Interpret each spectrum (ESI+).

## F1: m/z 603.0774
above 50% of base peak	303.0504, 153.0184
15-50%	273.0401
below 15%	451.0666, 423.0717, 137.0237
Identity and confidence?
Tentative composition C30H19O14+. (p = 0.65). Retention time: 7.2 min.
Peaks:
- 137.0237: C7H5O3+
- 153.0184: C7H5O4+
- 273.0401: C14H9O6+
- 303.0504: C15H11O7+
- 423.0717: C22H15O9+ (C8H4O5 lost)
- 451.0666: C23H15O10+ (C7H4O4 lost)
Candidates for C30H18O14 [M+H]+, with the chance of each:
- O=C1c2c(O)cc(O)cc2OC2(c3ccc(O)c(O)c3)Oc3ccc(-c4oc5cc(O)cc(O)c5c(=O)c4O)cc3OC12O (43%)
- O=C1c2c(O)cc(O)cc2OC2(c3ccc(O)c(O)c3)Oc3cc(-c4oc5cc(O)cc(O)c5c(=O)c4O)ccc3OC12O (9%)
- none of these (48%)

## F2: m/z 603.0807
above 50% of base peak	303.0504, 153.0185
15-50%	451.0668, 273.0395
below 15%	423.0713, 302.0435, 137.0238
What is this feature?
Tentative formulas, best first: C27H23O14S+, score 0.12. Retention time: 7.3 min.

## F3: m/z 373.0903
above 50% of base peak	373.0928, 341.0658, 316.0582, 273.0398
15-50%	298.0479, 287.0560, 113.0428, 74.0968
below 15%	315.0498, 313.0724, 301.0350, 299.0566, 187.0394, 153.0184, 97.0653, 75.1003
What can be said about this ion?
Small ions: 97.0653 C6H9O+, 74.0968 C4H12N+. Retention time: 7.3 min.

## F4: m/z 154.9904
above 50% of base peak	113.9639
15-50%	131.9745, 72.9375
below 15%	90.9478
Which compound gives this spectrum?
Likely inorganic or metal-containing ion. (p = 0.80). Retention time: 7.3 min.

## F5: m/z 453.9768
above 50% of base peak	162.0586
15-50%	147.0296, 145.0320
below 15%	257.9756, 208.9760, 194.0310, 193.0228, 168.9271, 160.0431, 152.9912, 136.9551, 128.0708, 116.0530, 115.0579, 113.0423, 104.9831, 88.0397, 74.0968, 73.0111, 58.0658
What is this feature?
Small ions: 128.0708 C6H10NO2+, 74.0968 C4H12N+, 58.0658 C3H8N+. Retention time: 7.3 min.

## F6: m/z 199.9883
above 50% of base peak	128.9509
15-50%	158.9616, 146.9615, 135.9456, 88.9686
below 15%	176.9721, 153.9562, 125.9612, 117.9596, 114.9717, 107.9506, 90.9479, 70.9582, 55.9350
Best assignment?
Likely inorganic or metal-containing ion. (p = 0.80). Retention time: 7.3 min.

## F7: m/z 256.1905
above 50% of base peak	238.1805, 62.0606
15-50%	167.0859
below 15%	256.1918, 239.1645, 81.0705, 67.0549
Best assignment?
Tentatively the lipid NAE 12:2;O (C14H25NO3, [M+H]+). (p = 0.55). Retention time: 7.4 min.
Peaks:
- 62.0606: C2H8NO+ (C12H18O2 lost)
- 67.0549: C5H7+ (C9H19NO3 lost)
- 81.0705: C6H9+ (C8H17NO3 lost)
- 238.1805: C14H24NO2+ (H2O lost)
- 239.1645: C14H23O3+ (NH3 lost)
- 256.1918: C14H26NO3+ precursor

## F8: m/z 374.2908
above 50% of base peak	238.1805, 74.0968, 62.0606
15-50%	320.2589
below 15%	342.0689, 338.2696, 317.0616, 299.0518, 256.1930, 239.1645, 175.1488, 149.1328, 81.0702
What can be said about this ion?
Composition C20H40NO5+; not identified further. Class: Organonitrogen compounds. (p = 0.94). Retention time: 7.4 min.
Peaks:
- 62.0606: C2H8NO+
- 74.0968: C4H12N+
- 81.0702: C6H9+
- 149.1328: C11H17+
- 175.1488: C13H19+ (C7H21NO5 lost)
- 320.2589: C20H34NO2+ (3 H2O lost)
- 338.2696: C20H36NO3+ (2 H2O lost)

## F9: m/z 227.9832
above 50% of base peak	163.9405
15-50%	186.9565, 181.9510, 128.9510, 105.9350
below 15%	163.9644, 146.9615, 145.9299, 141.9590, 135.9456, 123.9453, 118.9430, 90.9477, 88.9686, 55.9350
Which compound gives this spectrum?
Likely inorganic or metal-containing ion. (p = 0.80). Retention time: 7.4 min.

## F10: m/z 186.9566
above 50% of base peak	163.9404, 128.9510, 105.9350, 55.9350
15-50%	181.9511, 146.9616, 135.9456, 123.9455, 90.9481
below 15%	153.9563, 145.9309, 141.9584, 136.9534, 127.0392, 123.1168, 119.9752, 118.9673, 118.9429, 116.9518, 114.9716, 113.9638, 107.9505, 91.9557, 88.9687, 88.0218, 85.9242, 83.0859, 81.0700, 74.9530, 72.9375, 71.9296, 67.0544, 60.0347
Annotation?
Likely inorganic or metal-containing ion. (p = 0.80). Retention time: 7.4 min.

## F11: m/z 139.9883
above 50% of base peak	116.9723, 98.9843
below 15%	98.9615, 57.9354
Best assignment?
Likely inorganic or metal-containing ion. (p = 0.80). Retention time: 7.4 min.

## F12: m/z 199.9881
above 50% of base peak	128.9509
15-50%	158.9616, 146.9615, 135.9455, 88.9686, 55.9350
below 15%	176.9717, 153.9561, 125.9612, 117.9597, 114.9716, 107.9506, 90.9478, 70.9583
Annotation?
Likely inorganic or metal-containing ion. (p = 0.80). Retention time: 7.4 min.

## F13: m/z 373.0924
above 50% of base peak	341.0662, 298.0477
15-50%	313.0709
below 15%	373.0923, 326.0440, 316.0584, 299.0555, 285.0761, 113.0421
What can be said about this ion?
C19H17O8+; most likely C19H16O8 as [M+H]+. No structure assigned. (p = 0.82). Retention time: 7.5 min.
Peaks:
- 285.0761: C16H13O5+ (C3H4O3 lost)
- 298.0477: C16H10O6+•
- 299.0555: C16H11O6+ (C3H6O2 lost)
- 313.0709: C17H13O6+ (C2H4O2 lost)
- 316.0584: C16H12O7+•
- 341.0662: C18H13O7+ (CH4O lost)
- 373.0923: C19H17O8+ precursor

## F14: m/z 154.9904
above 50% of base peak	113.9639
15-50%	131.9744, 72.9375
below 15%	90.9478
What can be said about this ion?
Likely inorganic or metal-containing ion. (p = 0.80). Retention time: 7.5 min.

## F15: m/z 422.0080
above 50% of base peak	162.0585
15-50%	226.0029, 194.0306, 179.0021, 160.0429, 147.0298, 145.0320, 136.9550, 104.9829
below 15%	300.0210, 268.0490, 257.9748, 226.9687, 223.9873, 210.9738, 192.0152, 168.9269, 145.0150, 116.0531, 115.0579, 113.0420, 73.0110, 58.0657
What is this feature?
Small ions: 58.0657 C3H8N+. Retention time: 7.5 min.

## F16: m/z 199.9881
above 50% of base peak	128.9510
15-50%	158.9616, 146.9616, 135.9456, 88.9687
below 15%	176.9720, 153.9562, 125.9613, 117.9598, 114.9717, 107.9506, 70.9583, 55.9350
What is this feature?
Likely inorganic or metal-containing ion. (p = 0.80). Retention time: 7.5 min.

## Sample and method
MS platform: Q Exactive
This injection: material: Onions; extract: methanol-water 4:1; method: reverse phase C18, positive ESI, Q Exactive
Title: Burger ingredients common human diet
